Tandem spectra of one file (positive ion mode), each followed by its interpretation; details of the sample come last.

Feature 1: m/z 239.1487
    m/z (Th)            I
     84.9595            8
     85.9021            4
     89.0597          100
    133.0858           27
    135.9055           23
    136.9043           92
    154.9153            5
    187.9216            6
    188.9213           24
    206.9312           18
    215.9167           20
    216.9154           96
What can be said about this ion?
Tentatively pentaethylene glycol, OCCOCCOCCOCCOCCO (C10H22O6, [M+H]+). Much of the strong signal is not assigned to this ion. Observed at 1.0 min.

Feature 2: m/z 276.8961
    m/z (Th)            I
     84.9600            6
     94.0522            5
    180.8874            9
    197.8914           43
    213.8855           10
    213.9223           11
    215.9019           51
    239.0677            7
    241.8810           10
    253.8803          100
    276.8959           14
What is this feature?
Reads as inorganic or metal-containing ion. Observed at 0.7 min.

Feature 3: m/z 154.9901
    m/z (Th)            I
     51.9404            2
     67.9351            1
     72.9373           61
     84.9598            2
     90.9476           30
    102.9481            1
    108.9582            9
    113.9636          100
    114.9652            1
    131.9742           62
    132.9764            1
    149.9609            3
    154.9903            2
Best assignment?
Reads as inorganic or metal-containing ion. Observed at 0.7 min.

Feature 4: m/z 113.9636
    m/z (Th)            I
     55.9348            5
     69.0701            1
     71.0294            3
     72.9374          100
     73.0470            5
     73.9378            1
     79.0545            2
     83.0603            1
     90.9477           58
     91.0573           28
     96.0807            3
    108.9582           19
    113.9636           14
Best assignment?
Reads as iron adduct ion (FeC2H4NO+). Observed at 1.1 min.

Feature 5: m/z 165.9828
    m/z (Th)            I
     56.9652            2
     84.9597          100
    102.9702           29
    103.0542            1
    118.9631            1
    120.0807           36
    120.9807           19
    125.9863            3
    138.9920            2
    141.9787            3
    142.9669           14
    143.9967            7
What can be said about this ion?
Reads as inorganic or metal-containing ion. Observed at 0.7 min.

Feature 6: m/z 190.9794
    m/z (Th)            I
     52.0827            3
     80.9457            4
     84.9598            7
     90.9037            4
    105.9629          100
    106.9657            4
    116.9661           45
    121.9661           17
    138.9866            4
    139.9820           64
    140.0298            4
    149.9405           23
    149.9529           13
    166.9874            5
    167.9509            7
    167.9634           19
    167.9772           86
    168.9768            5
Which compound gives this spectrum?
Reads as inorganic or metal-containing ion. Observed at 0.8 min.

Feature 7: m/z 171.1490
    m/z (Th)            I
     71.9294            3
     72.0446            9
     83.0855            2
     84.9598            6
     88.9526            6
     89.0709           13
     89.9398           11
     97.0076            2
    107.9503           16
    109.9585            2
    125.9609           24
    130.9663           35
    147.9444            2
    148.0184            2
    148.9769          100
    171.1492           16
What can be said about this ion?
Tentative composition C9H19N2O+. Much of the strong signal is not assigned to this ion. Observed at 1.1 min.

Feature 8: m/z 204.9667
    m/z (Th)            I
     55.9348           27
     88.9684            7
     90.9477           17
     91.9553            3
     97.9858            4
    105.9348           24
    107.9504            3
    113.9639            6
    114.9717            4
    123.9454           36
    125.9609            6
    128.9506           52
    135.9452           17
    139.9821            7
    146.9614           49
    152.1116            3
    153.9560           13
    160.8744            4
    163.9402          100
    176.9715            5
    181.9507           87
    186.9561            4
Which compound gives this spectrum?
Reads as inorganic or metal-containing ion. Observed at 0.7 min.

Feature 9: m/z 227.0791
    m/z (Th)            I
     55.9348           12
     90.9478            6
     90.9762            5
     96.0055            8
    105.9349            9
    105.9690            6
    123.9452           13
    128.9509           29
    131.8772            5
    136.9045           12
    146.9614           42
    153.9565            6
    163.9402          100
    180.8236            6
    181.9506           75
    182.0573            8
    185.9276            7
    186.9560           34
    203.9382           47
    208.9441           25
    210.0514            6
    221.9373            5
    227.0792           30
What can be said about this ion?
The ion is C11H12N2NaO2+. Another ion of the same compound would help confirm this. Much of the strong signal is not assigned to this ion. Observed at 1.0 min.

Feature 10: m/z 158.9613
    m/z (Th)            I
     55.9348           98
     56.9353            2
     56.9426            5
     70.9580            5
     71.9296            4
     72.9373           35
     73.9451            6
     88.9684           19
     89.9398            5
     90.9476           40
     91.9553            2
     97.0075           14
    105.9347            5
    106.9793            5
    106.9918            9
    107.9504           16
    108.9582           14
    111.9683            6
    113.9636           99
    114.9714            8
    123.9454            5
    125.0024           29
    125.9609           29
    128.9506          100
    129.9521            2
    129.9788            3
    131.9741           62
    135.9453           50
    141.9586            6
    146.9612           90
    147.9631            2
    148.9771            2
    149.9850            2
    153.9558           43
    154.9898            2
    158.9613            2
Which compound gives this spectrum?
Reads as inorganic or metal-containing ion. Observed at 1.1 min.

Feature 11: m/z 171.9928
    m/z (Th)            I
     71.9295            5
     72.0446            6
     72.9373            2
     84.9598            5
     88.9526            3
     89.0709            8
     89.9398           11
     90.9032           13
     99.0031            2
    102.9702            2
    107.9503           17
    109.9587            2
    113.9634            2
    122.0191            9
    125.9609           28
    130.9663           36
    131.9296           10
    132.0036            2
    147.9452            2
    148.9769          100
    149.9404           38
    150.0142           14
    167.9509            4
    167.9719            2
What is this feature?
Reads as inorganic or metal-containing ion. Observed at 0.7 min.

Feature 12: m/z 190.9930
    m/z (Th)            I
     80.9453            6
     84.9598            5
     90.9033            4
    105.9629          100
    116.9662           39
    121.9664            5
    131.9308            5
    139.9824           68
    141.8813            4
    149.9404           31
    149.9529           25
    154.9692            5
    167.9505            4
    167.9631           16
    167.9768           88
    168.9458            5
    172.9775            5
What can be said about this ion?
Reads as inorganic or metal-containing ion. Observed at 0.7 min.

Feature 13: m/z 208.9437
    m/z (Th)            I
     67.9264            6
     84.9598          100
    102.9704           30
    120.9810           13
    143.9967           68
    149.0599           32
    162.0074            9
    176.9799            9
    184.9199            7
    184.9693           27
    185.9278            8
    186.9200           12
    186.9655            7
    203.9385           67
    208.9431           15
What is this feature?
Reads as inorganic or metal-containing ion. Observed at 0.7 min.

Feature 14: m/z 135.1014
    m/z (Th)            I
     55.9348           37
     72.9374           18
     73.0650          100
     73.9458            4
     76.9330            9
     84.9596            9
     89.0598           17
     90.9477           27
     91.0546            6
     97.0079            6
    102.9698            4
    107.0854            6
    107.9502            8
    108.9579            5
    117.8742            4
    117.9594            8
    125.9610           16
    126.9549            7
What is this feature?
Likely 2-(2-Ethoxyethoxy)ethanol, CCOCCOCCO (C6H14O3, [M+H]+). Class: Organooxygen compounds. Observed at 0.9 min.
Possible structures for C6H14O3 [M+H]+ (probability): 2-(2-Ethoxyethoxy)ethanol, CCOCCOCCO (71%); something else (29%)
Assigned peaks: 73.0650 C4H9O+ (*CCOCC); 89.0598 C4H9O2+ loss of C2H6O

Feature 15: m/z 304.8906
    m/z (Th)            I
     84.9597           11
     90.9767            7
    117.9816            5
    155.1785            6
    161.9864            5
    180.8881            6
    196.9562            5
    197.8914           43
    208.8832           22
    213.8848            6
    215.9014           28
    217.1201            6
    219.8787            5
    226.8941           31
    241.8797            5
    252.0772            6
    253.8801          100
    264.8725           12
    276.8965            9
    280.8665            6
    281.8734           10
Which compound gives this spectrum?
Reads as inorganic or metal-containing ion. Observed at 0.7 min.

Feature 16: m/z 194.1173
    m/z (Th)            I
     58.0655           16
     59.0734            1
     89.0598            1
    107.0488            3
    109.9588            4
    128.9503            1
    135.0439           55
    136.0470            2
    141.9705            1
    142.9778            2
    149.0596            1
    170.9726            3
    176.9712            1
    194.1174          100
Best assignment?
C11H16NO2+; most likely C11H16NO2 as [M]+. No structure assigned. Observed at 1.1 min.
Possible structures for C11H16NO2 [M]+ (probability): (4-carboxyphenyl)methyl-trimethylazanium, C[N+](C)(C)Cc1ccc(C(=O)O)cc1 (55%); (3-carboxyphenyl)methyl-trimethylazanium, C[N+](C)(C)Cc1cccc(C(=O)O)c1 (6%); something else (39%)
Assigned peaks: 58.0655 C3H8N+; 107.0488 C7H7O+ loss of C4H9NO; 135.0439 C8H7O2+ loss of C3H9N; 194.1174 precursor

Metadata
Organism: Homo sapiens
Mass spectrometer: Q Exactive
Dose: dilution factor 25
Material: serum (NIST SRM 1950)
Extract: 80% ethanol
Method: Kinetex 1.7 um C18
Data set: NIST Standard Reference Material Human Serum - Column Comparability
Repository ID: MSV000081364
